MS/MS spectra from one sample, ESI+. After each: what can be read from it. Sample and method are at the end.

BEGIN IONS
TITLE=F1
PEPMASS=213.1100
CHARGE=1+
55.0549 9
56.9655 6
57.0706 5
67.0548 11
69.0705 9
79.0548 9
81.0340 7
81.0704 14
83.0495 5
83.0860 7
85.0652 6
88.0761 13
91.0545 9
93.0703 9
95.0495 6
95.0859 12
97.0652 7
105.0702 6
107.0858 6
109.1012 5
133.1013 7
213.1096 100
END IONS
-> By mass alone: 88.0761 C4H10NO+, 85.0652 C5H9O+, 83.0860 C6H11+, 69.0705 C5H9+, 55.0549 C4H7+. Elutes at 2.4 min.

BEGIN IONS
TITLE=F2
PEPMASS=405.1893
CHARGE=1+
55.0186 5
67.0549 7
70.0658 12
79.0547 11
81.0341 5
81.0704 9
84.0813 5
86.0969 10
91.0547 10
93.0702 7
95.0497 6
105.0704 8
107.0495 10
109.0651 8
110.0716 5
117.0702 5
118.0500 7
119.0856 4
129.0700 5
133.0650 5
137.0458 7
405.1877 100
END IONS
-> By mass alone: 107.0495 C7H7O+, 91.0547 C7H7+, 86.0969 C5H12N+, 79.0547 C6H7+, 70.0658 C4H8N+. Commonly read as 91.0547 (benzyl or tropylium), 70.0658 (proline immonium), though other structures fit. Elutes at 2.4 min.

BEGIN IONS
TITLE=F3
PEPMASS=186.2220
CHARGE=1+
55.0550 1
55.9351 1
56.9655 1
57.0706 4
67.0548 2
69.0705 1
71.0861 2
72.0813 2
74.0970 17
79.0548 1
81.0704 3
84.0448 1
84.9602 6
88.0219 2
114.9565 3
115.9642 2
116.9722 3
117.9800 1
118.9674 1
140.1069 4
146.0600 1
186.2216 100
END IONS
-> Main product ions: 74.0970 C4H12N+, 72.0813 C4H10N+, 71.0861 C5H11+, 57.0706 C4H9+. Ion formula probably C12H28N+. Class: Organonitrogen compounds. Elutes at 2.4 min.

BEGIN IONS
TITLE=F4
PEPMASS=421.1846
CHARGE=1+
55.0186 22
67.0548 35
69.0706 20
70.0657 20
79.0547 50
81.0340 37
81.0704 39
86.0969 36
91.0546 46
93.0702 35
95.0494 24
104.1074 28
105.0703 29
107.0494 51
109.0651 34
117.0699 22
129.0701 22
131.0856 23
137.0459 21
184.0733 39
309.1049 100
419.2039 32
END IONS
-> By mass alone: 107.0494 C7H7O+, 91.0546 C7H7+, 81.0704 C6H9+, 81.0340 C5H5O+, 79.0547 C6H7+. Commonly read as 91.0546 (benzyl or tropylium), though other structures fit. Elutes at 2.5 min.

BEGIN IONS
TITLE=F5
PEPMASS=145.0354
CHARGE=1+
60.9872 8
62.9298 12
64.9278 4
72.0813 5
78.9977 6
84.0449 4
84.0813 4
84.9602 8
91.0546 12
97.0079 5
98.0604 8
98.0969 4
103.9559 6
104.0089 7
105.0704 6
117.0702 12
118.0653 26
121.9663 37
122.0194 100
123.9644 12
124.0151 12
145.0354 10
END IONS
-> Unassigned. Elutes at 2.5 min.

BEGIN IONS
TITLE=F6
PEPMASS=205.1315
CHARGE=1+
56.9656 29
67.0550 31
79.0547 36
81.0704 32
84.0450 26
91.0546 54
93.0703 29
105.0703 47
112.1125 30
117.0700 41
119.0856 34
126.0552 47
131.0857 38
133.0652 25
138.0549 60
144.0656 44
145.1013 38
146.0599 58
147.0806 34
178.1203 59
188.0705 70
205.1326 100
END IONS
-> Losses from the precursor: HCN to 178.1203. Ion formula probably C10H18N2NaO+. This scan alone may not settle the call. Elutes at 2.5 min.

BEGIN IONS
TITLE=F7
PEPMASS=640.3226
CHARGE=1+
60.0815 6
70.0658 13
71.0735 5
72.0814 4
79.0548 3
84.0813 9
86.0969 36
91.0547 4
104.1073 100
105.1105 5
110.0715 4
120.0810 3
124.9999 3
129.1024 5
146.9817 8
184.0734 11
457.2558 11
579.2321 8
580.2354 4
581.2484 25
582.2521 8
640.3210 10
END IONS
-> Ion formula probably C30H52NNaO10P+. Class: Glycerophospholipids. This ion alone may not settle the call. Elutes at 2.5 min.

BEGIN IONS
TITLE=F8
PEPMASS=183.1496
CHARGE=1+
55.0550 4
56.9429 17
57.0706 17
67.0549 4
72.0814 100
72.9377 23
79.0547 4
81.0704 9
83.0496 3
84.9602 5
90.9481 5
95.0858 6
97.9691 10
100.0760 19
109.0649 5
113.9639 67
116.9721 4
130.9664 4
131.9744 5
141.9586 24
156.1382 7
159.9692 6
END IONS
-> Ion C10H19N2O+, likely [M+H]+ of C10H18N2O; structure open. Much of the strong signal is not assigned to this ion. Elutes at 2.5 min.

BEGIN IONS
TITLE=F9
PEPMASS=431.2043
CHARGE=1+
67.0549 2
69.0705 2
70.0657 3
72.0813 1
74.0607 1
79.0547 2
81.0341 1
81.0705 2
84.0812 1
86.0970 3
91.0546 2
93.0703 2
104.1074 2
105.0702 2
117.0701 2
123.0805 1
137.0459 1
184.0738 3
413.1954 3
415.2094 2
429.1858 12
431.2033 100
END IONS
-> Losses from the precursor: H2O to 413.1954. By mass alone: 93.0703 C7H9+, 91.0546 C7H7+, 86.0970 C5H12N+, 81.0705 C6H9+, 70.0657 C4H8N+. Commonly read as 91.0546 (benzyl or tropylium), 70.0657 (proline immonium), though other structures fit. Elutes at 2.5 min.

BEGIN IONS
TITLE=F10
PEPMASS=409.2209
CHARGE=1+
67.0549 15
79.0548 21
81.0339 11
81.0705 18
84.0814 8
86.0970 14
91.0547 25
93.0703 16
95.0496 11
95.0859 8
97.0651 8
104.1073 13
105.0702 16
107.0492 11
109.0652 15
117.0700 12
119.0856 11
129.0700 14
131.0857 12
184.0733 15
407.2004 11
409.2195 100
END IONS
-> By mass alone: 105.0702 C8H9+, 93.0703 C7H9+, 91.0547 C7H7+, 81.0705 C6H9+, 79.0548 C6H7+. Commonly read as 91.0547 (benzyl or tropylium), though other structures fit. Elutes at 2.5 min.

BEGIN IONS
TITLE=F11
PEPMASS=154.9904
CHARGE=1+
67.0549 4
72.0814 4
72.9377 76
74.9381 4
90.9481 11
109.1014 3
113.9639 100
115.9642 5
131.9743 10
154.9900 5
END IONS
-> Probably not a sample metabolite as such: iron adduct ion, FeC4H7N2O+. Elutes at 2.5 min.

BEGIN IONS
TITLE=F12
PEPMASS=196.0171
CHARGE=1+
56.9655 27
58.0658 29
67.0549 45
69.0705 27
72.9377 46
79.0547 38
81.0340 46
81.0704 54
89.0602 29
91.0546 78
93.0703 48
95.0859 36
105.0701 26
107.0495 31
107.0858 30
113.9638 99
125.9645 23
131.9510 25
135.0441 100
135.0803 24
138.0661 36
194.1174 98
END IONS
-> By mass alone: 107.0495 C7H7O+, 91.0546 C7H7+, 81.0340 C5H5O+, 79.0547 C6H7+. Commonly read as 91.0546 (benzyl or tropylium), though other structures fit. Elutes at 2.5 min.

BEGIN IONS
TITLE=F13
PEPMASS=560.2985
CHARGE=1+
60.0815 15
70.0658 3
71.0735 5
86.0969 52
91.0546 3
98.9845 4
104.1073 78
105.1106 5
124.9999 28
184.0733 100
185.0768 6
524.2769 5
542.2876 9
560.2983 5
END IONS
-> Ranked ion formulas (unconfirmed): C27H47NO9P+ (88% of fragment height); C32H43NNaO6+ (88% of fragment height). Top candidate: [M+H]+ of C27H46NO9P. Assuming C27H47NO9P+: fragments: 184.0733 C5H15NO4P+, 124.9999 C2H6O4P+, 104.1073 C5H14NO+, 86.0969 C5H12N+. Elutes at 2.5 min.

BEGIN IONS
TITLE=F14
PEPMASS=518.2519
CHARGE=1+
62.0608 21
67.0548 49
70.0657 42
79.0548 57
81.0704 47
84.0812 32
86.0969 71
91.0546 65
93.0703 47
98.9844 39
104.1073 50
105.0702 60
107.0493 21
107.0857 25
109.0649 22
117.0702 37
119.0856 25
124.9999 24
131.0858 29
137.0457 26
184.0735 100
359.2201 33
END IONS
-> By mass alone: 105.0702 C8H9+, 104.1073 C5H14NO+, 91.0546 C7H7+, 86.0969 C5H12N+, 79.0548 C6H7+. Commonly read as 104.1073 (choline), 91.0546 (benzyl or tropylium), though other structures fit. Ranked ion formulas (unconfirmed): C24H41NO9P+ (96% of fragment height). Elutes at 2.5 min.

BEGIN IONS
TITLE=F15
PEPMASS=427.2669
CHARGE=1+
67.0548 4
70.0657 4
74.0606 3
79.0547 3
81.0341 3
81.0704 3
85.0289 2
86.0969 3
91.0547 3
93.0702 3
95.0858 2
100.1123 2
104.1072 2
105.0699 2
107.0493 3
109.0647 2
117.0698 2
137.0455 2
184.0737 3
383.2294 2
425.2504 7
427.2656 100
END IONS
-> By mass alone: 91.0547 C7H7+, 81.0704 C6H9+, 79.0547 C6H7+, 70.0657 C4H8N+, 67.0548 C5H7+. Commonly read as 91.0547 (benzyl or tropylium), 70.0657 (proline immonium), though other structures fit. Elutes at 2.5 min.

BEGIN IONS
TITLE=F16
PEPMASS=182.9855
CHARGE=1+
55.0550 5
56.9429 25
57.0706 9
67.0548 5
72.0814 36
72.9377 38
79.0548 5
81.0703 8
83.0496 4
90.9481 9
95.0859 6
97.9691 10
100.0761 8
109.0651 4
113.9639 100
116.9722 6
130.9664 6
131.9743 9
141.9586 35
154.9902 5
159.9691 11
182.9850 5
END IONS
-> Likely inorganic or metal-containing ion. Elutes at 2.5 min.

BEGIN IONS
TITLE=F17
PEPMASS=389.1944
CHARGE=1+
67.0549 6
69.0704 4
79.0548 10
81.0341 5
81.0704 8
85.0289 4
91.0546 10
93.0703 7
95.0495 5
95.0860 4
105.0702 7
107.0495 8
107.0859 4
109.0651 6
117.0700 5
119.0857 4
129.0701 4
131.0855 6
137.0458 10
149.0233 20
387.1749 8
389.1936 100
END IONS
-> By mass alone: 107.0495 C7H7O+, 93.0703 C7H9+, 91.0546 C7H7+, 81.0704 C6H9+, 79.0548 C6H7+. Commonly read as 91.0546 (benzyl or tropylium), though other structures fit. Elutes at 2.5 min.

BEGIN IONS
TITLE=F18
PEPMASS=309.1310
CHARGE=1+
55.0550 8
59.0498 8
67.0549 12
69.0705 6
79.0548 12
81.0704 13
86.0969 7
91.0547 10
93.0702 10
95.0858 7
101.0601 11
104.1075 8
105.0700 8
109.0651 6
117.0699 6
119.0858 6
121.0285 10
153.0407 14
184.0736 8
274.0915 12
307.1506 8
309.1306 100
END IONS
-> By mass alone: 101.0601 C5H9O2+, 91.0547 C7H7+, 81.0704 C6H9+, 79.0548 C6H7+, 67.0549 C5H7+. Commonly read as 91.0547 (benzyl or tropylium), though other structures fit. Elutes at 2.5 min.

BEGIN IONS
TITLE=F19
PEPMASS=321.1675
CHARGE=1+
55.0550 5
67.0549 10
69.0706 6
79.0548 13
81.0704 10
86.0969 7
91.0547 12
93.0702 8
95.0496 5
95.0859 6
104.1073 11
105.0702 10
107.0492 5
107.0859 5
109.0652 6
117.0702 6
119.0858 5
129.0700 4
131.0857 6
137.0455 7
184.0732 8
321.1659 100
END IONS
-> By mass alone: 104.1073 C5H14NO+, 91.0547 C7H7+, 81.0704 C6H9+, 79.0548 C6H7+, 67.0549 C5H7+. Commonly read as 104.1073 (choline), 91.0547 (benzyl or tropylium), though other structures fit. Elutes at 2.5 min.

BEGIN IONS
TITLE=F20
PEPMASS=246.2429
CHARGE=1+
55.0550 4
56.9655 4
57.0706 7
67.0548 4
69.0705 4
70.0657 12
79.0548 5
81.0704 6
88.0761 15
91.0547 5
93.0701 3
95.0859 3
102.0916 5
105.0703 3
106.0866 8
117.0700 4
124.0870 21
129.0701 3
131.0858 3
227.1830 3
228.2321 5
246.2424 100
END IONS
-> Assigned ions: 228.2321 C14H30NO+, 81.0704 C6H9+, 79.0548 C6H7+, 69.0705 C5H9+, 67.0548 C5H7+, 57.0706 C4H9+. Ion formula C14H32NO2+; adduct and structure open. Elutes at 2.5 min.

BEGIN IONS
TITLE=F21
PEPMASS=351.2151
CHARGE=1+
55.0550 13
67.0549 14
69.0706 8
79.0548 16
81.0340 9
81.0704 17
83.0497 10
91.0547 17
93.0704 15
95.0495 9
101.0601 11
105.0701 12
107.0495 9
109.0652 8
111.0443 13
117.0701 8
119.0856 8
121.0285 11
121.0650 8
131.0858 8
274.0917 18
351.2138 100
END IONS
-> By mass alone: 93.0704 C7H9+, 91.0547 C7H7+, 81.0704 C6H9+, 79.0548 C6H7+, 67.0549 C5H7+. Commonly read as 91.0547 (benzyl or tropylium), though other structures fit. Elutes at 2.5 min.

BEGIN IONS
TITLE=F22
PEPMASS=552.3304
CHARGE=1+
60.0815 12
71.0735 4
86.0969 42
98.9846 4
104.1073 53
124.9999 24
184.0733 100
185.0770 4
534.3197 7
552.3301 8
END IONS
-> Fragment formulas: 184.0733 C5H15NO4P+, 124.9999 C2H6O4P+, 104.1073 C5H14NO+, 86.0969 C5H12N+. A weak lead: LPC 18:2;O2, C26H50NO9P, [M+H]+. Elutes at 2.5 min.

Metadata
Organism: Mus musculus
Acquired on: Q Exactive
Preparation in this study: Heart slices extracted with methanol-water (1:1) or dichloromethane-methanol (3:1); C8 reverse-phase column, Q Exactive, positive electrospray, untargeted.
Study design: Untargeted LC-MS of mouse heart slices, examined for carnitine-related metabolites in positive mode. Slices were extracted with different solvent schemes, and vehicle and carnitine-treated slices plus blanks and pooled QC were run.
This injection: latitude and longitude as deposited: 35.19 N, 97.44 W; method: C8 column, positive mode, Q Exactive; material: heart slices; extract: aqueous only, no organic extraction
Study: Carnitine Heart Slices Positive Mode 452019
